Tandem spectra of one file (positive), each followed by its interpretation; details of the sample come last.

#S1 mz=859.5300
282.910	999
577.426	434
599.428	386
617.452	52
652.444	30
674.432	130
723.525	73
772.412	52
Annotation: Ion C43H81NaO13P+, likely [M+Na]+ of C43H81O13P; structure open. Likely class: Glycerophospholipids. A better scan would help confirm this. Confidence 0.89. Eluted at 1002 s.
Peak formulas, by exact mass: m/z 617.452 C32H67NaO7P+ | m/z 282.910 C3HNaO12P+

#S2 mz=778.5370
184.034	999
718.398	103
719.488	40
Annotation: Ion formula probably C44H77NO8P+. A better scan would help confirm this. Eluted at 966 s.

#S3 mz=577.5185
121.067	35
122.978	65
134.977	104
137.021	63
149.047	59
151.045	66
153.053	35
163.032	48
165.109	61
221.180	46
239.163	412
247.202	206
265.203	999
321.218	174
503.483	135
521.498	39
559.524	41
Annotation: Ion formula C37H69O4+; adduct and structure open. A better scan would help confirm this. Some main peaks are unassigned, so the spectrum may be mixed. Eluted at 996 s.

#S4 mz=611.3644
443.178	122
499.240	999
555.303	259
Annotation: Ion formula probably C40H52O3P+. Likely class: Benzene and substituted derivatives. Confidence 0.66. Eluted at 989 s.
Peak formulas, by exact mass: m/z 555.303 C36H44O3P+ | m/z 499.240 C32H36O3P+ | m/z 443.178 C28H28O3P+
Candidates for C40H51O3P [M+H]+, with the chance of each: CC(C)(C)c1ccc(OP(Oc2ccc(-c3ccccc3)cc2)Oc2ccc(C(C)(C)C)cc2C(C)(C)C)c(C(C)(C)C)c1 (in silico) 0.10 | not listed 0.90

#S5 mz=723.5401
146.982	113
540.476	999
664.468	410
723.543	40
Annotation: Tentatively the lipid SM 34:2;O2 (C39H77N2O6P, [M+Na]+). Confidence 0.55. Eluted at 992 s.
Peak formulas, by exact mass: m/z 723.543 C39H77N2NaO6P+ precursor | m/z 664.468 C36H68NNaO6P+ | m/z 540.476 C34H63NNaO2+ | m/z 146.982 C2H5NaO4P+

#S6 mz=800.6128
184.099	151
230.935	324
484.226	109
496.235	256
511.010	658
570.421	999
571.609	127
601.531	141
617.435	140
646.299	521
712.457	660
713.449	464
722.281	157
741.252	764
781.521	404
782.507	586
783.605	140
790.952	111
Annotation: Ion formula probably C45H87NO8P+. A better scan would help confirm this. Some main peaks are unassigned, so the spectrum may be mixed. Eluted at 957 s.

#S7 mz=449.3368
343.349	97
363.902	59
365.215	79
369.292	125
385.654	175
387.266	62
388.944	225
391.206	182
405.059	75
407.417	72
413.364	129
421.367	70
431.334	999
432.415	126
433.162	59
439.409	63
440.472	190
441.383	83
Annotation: Ion formula probably C26H45N2O4+. Some main peaks are unassigned, so the spectrum may be mixed. Eluted at 1001 s.

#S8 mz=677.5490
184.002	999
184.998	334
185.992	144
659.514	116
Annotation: Ion formula probably C37H76N2O6P+. The selected precursor is its M+2 isotope peak. Eluted at 972 s.

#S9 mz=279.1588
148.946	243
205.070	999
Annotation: Ion formula probably C16H23O4+. Some main peaks are unassigned, so the spectrum may be mixed. Eluted at 975 s.

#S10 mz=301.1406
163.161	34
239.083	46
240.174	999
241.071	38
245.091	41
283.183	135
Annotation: Ion formula probably C16H22NaO4+. A better scan would help confirm this. Some main peaks are unassigned, so the spectrum may be mixed. Eluted at 1000 s.

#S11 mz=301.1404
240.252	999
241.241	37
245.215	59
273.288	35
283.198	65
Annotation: Ion formula C16H22NaO4+; adduct and structure open. Another ion of the same compound would help confirm this. Some main peaks are unassigned, so the spectrum may be mixed. Eluted at 961 s.

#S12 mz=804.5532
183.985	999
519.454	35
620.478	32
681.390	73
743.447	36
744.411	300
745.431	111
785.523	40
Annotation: Ion formula probably C46H79NO8P+. A better scan would help confirm this. Some main peaks are unassigned, so the spectrum may be mixed. Eluted at 983 s.

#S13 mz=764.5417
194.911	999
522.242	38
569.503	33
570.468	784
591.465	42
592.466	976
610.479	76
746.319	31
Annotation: Ion formula probably C40H79NO10P+. A better scan would help confirm this. Eluted at 959 s.

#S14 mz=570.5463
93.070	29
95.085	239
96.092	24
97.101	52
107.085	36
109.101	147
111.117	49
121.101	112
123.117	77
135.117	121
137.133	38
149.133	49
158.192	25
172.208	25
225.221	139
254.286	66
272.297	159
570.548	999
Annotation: By mass alone: 149.133 C11H17+, 137.133 C10H17+, 135.117 C10H15+, 123.117 C9H15+, 121.101 C9H13+, 111.117 C8H15+, 109.101 C8H13+, 107.085 C8H11+, 97.101 C7H13+, 95.085 C7H11+, 93.070 C7H9+. Eluted at 966 s.

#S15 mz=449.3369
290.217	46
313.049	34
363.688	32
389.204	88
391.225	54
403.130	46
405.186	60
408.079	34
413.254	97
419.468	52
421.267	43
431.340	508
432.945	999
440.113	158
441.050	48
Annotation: Ion formula probably C26H45N2O4+. A better scan would help confirm this. Some main peaks are unassigned, so the spectrum may be mixed. Eluted at 974 s.

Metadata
Organism or sample type: Homo sapiens
Mass spectrometer: LTQ Velos ETD
Study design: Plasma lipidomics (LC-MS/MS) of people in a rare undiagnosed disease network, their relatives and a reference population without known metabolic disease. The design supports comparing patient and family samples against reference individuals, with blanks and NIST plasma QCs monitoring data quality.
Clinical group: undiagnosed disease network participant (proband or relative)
Method: LC-MS/MS lipidomics positive mode
Material: blood plasma
Dataset: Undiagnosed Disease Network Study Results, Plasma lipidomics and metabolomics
